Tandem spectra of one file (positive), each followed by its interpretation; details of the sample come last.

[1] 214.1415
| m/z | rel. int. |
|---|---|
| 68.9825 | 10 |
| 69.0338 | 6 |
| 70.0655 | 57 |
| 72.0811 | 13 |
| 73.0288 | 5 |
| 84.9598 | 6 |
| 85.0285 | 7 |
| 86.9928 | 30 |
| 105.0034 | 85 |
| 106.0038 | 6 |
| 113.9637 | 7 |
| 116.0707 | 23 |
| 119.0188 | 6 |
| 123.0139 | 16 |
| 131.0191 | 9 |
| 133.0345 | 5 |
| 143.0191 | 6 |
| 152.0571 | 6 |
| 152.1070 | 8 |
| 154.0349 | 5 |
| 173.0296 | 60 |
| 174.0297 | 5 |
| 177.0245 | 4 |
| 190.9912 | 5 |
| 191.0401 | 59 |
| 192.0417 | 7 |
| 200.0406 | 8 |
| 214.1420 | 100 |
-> The ion is C9H21NNaO3+. Another ion of the same compound would help confirm this. RT = 17 s

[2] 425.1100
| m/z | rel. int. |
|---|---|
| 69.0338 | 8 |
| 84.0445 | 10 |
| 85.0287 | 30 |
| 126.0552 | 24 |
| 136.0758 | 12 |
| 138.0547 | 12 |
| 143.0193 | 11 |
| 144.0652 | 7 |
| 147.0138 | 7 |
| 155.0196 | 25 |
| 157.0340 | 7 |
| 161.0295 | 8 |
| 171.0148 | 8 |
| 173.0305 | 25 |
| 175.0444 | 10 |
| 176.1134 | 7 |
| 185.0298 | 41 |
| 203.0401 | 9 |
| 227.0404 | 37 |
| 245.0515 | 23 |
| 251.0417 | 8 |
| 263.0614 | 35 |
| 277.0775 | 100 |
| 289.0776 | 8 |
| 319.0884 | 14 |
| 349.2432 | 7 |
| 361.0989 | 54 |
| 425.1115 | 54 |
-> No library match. Formula: undetermined. Fragments with one fitting formula: 144.0652 C6H10NO3+, 136.0758 C8H10NO+, 126.0552 C6H8NO2+, 85.0287 C4H5O2+, 84.0445 C4H6NO+, 69.0338 C4H5O+. RT = 21 s

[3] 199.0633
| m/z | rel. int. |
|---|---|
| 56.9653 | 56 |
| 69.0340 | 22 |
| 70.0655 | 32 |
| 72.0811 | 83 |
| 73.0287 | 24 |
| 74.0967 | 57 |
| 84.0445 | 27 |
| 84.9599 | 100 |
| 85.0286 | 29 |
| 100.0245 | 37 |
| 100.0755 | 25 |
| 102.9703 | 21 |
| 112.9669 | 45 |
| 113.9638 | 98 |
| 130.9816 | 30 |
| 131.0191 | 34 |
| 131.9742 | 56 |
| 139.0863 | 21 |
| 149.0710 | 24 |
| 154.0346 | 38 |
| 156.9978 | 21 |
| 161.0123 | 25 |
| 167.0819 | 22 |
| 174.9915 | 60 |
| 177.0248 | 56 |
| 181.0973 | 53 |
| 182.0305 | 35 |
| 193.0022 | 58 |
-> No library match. Formula: undetermined. Fragments with one fitting formula: 84.0445 C4H6NO+, 72.0811 C4H10N+, 70.0655 C4H8N+, 69.0340 C4H5O+. RT = 22 s

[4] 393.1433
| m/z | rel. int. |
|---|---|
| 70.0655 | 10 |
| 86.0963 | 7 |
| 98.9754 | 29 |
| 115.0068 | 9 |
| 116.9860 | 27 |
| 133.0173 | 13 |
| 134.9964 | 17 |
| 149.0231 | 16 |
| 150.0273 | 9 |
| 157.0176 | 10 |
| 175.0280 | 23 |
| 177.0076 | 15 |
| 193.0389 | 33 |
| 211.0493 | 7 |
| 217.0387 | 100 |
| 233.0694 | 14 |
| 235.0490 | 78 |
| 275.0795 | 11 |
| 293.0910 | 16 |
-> Probably not a sample metabolite as such: calcium adduct ion, CaC15H29O9+. Confidence 0.76. RT = 34 s

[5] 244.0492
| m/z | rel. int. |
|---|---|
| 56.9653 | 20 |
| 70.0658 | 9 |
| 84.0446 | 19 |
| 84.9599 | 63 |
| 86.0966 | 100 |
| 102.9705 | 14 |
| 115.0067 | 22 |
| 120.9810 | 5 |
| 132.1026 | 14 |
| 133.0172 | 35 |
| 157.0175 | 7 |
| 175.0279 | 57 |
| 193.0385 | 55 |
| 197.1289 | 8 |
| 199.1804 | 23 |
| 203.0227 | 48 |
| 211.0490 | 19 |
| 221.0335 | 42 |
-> Probably not a sample metabolite as such: calcium adduct ion, CaC8H14NO5+. Confidence 0.81. RT = 38 s

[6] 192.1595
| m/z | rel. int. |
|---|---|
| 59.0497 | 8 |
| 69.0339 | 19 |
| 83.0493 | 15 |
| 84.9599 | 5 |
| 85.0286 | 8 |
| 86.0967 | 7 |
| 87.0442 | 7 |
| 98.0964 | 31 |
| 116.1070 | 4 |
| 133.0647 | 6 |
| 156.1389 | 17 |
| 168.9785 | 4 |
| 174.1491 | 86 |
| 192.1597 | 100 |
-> Likely Triisopropanolamine, CC(O)CN(CC(C)O)CC(C)O (C9H21NO3, [M+H]+). Class: Organonitrogen compounds. Confidence 0.80. RT = 42 s.
Candidates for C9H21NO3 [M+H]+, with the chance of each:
  Triisopropanolamine, CC(O)CN(CC(C)O)CC(C)O: 80%
  none of these: 20%
Fragment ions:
  59.0497 C3H7O+
  69.0339 C4H5O+
  83.0493 C5H7O+
  85.0286 C4H5O2+
  86.0967 C5H12N+
  87.0442 C4H7O2+
  98.0964 C6H12N+ loss of C3H10O3
  116.1070 C6H14NO+ loss of C3H8O2
  156.1389 C9H18NO+ loss of 2 H2O
  174.1491 C9H20NO2+ loss of H2O
  192.1597 precursor

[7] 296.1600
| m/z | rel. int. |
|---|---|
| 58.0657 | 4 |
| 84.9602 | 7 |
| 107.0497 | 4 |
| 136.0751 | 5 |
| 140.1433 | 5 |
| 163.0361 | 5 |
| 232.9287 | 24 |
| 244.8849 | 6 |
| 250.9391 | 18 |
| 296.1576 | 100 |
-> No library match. Formula: undetermined. Fragments with one fitting formula: 140.1433 C9H18N+, 107.0497 C7H7O+, 58.0657 C3H8N+. RT = 45 s

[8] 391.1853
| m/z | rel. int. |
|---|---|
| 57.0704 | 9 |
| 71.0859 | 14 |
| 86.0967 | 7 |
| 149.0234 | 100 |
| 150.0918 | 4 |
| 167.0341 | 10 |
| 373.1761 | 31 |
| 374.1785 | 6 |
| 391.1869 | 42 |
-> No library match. Ranked ion formulas (unconfirmed): C20H27N2O6+ 0.72. The first would be C20H26N2O6 as [M+H]+. Assuming C20H27N2O6+: assigned ions: 373.1761 C20H25N2O5+, 167.0341 C8H7O4+, 150.0918 C9H12NO+, 149.0234 C8H5O3+, 86.0967 C5H12N+, 71.0859 C5H11+, 57.0704 C4H9+. Losses from the precursor: H2O to 373.1761. RT = 48 s

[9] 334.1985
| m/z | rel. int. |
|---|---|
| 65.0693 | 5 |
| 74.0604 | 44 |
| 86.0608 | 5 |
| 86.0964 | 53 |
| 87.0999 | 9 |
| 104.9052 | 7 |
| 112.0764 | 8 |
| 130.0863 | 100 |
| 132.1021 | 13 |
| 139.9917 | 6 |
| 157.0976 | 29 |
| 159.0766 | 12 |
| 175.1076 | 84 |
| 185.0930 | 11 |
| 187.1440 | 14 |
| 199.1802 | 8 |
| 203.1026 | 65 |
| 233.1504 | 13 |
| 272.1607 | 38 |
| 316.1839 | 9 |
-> Tentatively Thr-Thr-Leu, CC(C)CC(NC(=O)C(NC(=O)C(N)C(C)O)C(C)O)C(=O)O or a related isomer (C14H27N3O6, [M+H]+). Class: Polypeptides. Confidence 0.51. RT = 64 s.
Candidates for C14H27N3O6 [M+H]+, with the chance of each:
  Thr-Thr-Leu, CC(C)CC(NC(=O)C(NC(=O)C(N)C(C)O)C(C)O)C(=O)O: 15%
  Thr-Thr-Ile, CCC(C)C(NC(=O)C(NC(=O)C(N)C(C)O)C(C)O)C(=O)O: 11%
  none of these: 74%
Fragment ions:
  74.0604 C3H8NO+
  86.0608 C4H8NO+
  86.0964 C5H12N+
  112.0764 C6H10NO+
  130.0863 C6H12NO2+
  132.1021 C6H14NO2+
  157.0976 C7H13N2O2+
  159.0766 C6H11N2O3+
  175.1076 C7H15N2O3+
  185.0930 C8H13N2O3+
  187.1440 C9H19N2O2+
  199.1802 C11H23N2O+
  203.1026 C8H15N2O4+
  233.1504 C10H21N2O4+
  272.1607 C12H22N3O4+ loss of C2H6O2

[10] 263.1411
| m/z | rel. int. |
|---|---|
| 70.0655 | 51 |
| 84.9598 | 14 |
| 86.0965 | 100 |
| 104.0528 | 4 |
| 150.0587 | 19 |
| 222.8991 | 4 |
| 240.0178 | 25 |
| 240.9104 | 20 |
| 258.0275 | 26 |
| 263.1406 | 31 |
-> C11H23N2O3S+; most likely C11H22N2O3S as [M+H]+. No structure assigned. This scan alone may not settle the call. Confidence 0.73. RT = 71 s.
Candidates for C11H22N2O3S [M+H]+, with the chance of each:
  methionylisoleucine, CCC(C)C(NC(=O)C(N)CCSC)C(=O)O: 30%
  none of these: 70%
Fragment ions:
  70.0655 C4H8N+
  86.0965 C5H12N+
  104.0528 C4H10NS+
  150.0587 C5H12NO2S+
  263.1406 precursor

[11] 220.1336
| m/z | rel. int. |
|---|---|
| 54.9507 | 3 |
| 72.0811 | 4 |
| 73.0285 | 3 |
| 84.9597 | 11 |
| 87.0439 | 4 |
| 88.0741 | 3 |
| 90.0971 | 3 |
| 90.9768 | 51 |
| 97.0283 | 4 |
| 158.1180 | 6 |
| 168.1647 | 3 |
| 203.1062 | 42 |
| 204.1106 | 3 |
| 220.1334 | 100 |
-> Tentative composition C13H18NO2+. This scan alone may not settle the call. RT = 72 s

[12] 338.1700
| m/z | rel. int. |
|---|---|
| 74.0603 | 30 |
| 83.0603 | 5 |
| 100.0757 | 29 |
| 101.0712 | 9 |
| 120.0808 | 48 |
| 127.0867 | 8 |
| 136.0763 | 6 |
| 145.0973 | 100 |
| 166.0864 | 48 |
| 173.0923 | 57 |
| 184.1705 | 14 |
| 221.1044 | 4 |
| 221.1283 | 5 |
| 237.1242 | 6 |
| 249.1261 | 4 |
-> Tentatively Thr-Ala-Phe, CC(NC(=O)C(N)C(C)O)C(=O)NC(Cc1ccccc1)C(=O)O or a related isomer (C16H23N3O5, [M+H]+). Confidence 0.52. RT = 87 s.
Candidates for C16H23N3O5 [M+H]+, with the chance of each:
  Thr-Ala-Phe, CC(NC(=O)C(N)C(C)O)C(=O)NC(Cc1ccccc1)C(=O)O: 27%
  Ala-Thr-Phe, CC(N)C(=O)NC(C(=O)NC(Cc1ccccc1)C(=O)O)C(C)O: 5%
  none of these: 68%
Fragment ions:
  74.0603 C3H8NO+
  83.0603 C4H7N2+
  100.0757 C5H10NO+
  101.0712 C4H9N2O+
  120.0808 C8H10N+
  127.0867 C6H11N2O+
  136.0763 C8H10NO+
  145.0973 C6H13N2O2+
  166.0864 C9H12NO2+
  173.0923 C7H13N2O3+
  221.1283 C12H17N2O2+
  237.1242 C12H17N2O3+

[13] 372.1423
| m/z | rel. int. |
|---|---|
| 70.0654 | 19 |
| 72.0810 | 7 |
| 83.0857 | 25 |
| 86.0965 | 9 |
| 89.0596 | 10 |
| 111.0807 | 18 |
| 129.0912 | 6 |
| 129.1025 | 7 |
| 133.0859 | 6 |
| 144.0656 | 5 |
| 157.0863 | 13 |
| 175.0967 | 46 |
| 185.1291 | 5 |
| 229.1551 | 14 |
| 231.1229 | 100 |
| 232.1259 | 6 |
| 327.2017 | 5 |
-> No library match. Formula: undetermined. Losses from the precursor: C2H8NO4P to 231.1229. Fragments with one fitting formula: 157.0863 C8H13O3+, 129.1025 C6H13N2O+, 129.0912 C7H13O2+, 111.0807 C7H11O+, 89.0596 C4H9O2+, 86.0965 C5H12N+, 83.0857 C6H11+, 72.0810 C4H10N+, 70.0654 C4H8N+. RT = 90 s

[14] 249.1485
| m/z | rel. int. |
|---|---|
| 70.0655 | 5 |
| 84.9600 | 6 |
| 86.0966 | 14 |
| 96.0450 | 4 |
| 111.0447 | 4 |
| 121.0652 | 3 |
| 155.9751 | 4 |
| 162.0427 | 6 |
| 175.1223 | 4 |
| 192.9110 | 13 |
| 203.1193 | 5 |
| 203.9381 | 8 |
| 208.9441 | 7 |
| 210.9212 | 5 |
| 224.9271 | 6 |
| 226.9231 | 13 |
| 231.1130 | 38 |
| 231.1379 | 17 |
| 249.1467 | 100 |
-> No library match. Formula: undetermined. Losses from the precursor: H2O to 231.1379. Fragments with one fitting formula: 121.0652 C8H9O+, 111.0447 C6H7O2+, 86.0966 C5H12N+, 70.0655 C4H8N+. RT = 91 s

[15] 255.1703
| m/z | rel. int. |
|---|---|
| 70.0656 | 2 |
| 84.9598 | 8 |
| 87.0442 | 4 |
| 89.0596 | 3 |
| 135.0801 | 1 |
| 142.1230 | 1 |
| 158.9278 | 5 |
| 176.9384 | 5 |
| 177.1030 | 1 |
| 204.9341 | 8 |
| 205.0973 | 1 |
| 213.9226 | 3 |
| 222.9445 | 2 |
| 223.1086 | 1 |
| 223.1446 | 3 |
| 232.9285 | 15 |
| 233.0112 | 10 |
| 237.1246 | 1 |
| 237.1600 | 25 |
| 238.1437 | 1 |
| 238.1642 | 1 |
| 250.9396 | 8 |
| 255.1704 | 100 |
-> Tentative composition C13H23N2O3+. RT = 95 s

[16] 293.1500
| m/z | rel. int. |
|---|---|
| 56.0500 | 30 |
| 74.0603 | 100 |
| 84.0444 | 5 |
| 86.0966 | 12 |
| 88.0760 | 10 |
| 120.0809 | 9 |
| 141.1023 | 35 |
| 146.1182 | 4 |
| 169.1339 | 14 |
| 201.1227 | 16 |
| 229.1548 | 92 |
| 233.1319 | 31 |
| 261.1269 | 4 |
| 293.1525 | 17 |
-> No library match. Ranked ion formulas (unconfirmed): C15H21N2O4+ 0.39. Fragments with one fitting formula: 169.1339 C9H17N2O+, 141.1023 C7H13N2O+, 120.0809 C8H10N+, 88.0760 C4H10NO+, 86.0966 C5H12N+, 84.0444 C4H6NO+, 74.0603 C3H8NO+, 56.0500 C3H6N+. RT = 104 s

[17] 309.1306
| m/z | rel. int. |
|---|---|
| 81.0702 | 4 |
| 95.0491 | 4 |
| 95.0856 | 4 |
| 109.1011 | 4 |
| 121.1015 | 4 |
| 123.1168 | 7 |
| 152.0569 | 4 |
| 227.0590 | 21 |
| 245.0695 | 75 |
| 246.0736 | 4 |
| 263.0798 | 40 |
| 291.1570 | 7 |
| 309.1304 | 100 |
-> Tentative composition C14H22NaO6+. Another ion of the same compound would help confirm this. RT = 140 s

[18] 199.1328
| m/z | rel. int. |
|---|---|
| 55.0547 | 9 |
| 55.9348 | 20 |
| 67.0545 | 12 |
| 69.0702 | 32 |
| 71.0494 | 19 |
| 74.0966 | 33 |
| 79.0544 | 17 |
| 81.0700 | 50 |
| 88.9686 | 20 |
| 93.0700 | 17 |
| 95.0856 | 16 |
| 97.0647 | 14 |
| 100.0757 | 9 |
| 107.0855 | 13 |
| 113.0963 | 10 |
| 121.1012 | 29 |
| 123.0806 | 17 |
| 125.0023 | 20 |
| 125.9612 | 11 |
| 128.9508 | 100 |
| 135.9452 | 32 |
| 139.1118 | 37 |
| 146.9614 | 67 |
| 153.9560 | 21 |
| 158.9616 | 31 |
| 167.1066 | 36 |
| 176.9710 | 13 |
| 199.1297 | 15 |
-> The ion is C11H19O3+. Much of the strong signal is not assigned to this ion. RT = 143 s

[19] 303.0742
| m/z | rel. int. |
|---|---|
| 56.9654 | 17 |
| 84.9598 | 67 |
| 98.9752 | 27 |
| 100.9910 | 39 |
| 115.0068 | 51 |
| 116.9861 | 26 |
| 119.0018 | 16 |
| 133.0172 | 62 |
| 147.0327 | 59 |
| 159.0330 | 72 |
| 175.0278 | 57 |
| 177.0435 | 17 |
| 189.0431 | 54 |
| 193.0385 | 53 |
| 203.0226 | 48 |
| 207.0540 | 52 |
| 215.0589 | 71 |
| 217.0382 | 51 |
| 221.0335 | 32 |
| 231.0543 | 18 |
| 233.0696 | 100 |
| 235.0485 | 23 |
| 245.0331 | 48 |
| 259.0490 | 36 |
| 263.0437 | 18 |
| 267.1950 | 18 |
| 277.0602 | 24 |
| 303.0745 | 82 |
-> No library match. Ranked ion formulas (unconfirmed): C9H21O7P2+ 0.11. RT = 146 s

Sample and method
Source given for the study: environmental samples
Mass spectrometer: Q Exactive
Preparation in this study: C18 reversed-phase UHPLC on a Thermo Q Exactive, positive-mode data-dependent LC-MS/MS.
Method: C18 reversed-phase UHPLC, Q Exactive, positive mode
Data set: EMP 500 Metabolomics
Tags: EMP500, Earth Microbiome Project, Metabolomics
